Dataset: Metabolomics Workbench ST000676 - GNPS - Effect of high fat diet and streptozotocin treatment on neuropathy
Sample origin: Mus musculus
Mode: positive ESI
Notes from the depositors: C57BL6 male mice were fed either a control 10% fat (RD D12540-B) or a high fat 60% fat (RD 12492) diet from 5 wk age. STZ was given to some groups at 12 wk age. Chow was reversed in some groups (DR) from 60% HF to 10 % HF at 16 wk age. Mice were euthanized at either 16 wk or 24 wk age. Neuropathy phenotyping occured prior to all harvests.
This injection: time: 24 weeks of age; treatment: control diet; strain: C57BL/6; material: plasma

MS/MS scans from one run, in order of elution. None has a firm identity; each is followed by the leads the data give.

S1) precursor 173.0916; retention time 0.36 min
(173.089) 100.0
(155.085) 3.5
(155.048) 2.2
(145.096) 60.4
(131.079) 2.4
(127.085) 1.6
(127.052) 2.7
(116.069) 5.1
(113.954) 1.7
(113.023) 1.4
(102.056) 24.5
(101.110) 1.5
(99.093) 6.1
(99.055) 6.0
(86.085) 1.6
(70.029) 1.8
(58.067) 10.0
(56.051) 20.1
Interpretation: Precursor loses CO to 145.096. By mass alone: 145.096 C6H13N2O2+, 102.056 C4H8NO2+, 99.055 C4H7N2O+.

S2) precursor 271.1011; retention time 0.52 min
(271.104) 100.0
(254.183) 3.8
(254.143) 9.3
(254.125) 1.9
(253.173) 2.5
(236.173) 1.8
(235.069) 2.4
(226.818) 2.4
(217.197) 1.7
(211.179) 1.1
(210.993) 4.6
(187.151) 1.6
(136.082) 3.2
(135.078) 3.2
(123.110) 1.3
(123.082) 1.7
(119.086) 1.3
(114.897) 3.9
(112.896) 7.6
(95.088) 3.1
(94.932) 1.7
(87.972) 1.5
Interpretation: By mass alone: 119.086 C9H11+.

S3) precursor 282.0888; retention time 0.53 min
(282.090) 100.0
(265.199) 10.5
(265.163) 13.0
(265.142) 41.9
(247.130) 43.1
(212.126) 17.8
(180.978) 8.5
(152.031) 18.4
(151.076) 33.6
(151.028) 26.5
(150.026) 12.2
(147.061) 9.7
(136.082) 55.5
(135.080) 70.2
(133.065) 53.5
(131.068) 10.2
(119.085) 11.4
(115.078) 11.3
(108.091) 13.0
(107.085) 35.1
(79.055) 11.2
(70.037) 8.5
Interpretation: By mass alone: 119.085 C9H11+, 79.055 C6H7+.

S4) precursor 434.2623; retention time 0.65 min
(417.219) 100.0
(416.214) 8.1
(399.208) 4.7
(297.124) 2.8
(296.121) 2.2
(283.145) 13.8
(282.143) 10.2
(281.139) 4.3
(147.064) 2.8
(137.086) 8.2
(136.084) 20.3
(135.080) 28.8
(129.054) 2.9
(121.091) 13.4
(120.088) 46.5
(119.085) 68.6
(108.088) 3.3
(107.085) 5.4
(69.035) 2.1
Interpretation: By mass alone: 119.085 C9H11+, 107.085 C8H11+.

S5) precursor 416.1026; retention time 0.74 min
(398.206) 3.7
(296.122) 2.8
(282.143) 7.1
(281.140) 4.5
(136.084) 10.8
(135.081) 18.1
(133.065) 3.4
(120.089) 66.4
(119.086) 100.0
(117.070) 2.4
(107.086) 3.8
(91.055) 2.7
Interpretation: Candidate ion formulas, none certain: C20H19ClN3O5+ 0.10. By mass alone: 135.081 C9H11O+, 119.086 C9H11+.

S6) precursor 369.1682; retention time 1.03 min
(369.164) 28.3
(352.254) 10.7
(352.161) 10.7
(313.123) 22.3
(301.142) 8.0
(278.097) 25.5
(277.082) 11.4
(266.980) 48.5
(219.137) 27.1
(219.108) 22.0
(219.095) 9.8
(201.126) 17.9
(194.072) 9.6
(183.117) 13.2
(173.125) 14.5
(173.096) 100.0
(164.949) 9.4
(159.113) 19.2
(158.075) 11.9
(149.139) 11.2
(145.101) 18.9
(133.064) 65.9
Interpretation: Best ion formula, uncertain: C20H26NaO5+. A better scan would help confirm this. Confidence 0.78.
Peak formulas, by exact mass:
- 369.164 = precursor
- 219.137 = C14H19O2+
- 183.117 = C14H15+
- 173.096 = C12H13O+
- 145.101 = C11H13+
- 133.064 = C9H9O+

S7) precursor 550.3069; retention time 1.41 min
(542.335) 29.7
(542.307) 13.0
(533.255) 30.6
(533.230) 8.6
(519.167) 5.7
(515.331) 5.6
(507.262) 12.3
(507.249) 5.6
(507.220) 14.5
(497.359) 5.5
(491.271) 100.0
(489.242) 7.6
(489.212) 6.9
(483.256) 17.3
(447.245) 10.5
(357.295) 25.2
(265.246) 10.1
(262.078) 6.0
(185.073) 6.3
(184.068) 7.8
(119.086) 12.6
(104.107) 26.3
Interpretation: By mass alone: 119.086 C9H11+, 104.107 C5H14NO+. Commonly read as 104.107 (choline), though other structures fit.

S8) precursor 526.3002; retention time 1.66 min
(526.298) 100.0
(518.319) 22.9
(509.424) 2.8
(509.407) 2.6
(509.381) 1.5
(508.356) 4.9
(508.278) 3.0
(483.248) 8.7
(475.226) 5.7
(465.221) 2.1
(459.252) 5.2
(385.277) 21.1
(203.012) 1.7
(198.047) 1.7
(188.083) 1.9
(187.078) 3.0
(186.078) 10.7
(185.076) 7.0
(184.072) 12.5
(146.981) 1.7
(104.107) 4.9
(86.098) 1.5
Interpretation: Precursor loses C2H8NO4P to 385.277. By mass alone: 104.107 C5H14NO+. Commonly read as 104.107 (choline), though other structures fit.

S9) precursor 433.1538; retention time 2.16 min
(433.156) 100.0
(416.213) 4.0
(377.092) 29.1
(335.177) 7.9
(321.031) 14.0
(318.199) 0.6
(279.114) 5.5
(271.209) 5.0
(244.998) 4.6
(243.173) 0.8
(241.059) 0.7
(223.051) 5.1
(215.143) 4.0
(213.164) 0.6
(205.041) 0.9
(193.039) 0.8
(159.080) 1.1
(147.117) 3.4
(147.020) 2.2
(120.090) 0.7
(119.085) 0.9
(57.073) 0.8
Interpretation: Precursor loses H3PO4 to 335.177. By mass alone: 147.117 C11H15+.

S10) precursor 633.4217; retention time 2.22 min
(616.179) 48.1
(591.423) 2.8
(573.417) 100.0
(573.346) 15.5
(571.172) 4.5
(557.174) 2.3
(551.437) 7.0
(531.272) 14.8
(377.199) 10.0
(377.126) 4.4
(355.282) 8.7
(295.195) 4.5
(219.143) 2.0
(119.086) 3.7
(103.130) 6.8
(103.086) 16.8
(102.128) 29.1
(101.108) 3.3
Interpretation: By mass alone: 103.086 C4H11N2O+, 102.128 C6H16N+.

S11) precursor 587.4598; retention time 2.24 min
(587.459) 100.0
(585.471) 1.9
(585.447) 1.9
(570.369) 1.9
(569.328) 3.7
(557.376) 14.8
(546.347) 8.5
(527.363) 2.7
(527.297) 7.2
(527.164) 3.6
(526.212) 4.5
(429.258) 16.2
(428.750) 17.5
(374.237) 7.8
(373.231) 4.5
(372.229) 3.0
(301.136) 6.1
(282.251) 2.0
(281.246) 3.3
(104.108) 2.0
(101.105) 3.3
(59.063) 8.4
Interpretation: By mass alone: 104.108 C5H14NO+.

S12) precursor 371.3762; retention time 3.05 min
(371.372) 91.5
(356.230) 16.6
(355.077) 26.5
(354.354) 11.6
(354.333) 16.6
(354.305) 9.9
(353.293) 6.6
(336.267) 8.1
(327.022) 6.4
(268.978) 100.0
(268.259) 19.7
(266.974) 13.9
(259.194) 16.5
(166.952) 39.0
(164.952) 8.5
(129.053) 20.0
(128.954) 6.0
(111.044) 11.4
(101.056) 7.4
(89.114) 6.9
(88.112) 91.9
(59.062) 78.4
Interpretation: By mass alone: 88.112 C5H14N+.

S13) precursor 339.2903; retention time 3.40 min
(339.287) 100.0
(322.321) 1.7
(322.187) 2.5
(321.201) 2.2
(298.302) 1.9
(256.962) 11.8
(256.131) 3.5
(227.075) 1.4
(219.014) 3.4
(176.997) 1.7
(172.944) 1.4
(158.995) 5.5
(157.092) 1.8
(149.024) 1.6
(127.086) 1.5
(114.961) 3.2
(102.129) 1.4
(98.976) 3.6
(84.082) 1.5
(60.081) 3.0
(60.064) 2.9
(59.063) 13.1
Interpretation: By mass alone: 102.129 C6H16N+, 60.081 C3H10N+.

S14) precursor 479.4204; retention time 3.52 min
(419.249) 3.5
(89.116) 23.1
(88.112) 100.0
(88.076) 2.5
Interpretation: Candidate ion formulas, none certain: C29H55N2O3+ 0.19. By mass alone: 88.112 C5H14N+.

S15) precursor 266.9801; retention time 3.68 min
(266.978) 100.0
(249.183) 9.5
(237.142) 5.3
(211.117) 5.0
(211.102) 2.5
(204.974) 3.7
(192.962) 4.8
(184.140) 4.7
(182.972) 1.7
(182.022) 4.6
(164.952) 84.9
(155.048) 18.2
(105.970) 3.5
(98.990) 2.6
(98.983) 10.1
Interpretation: Reads as inorganic or metal-containing ion. Confidence 0.80.
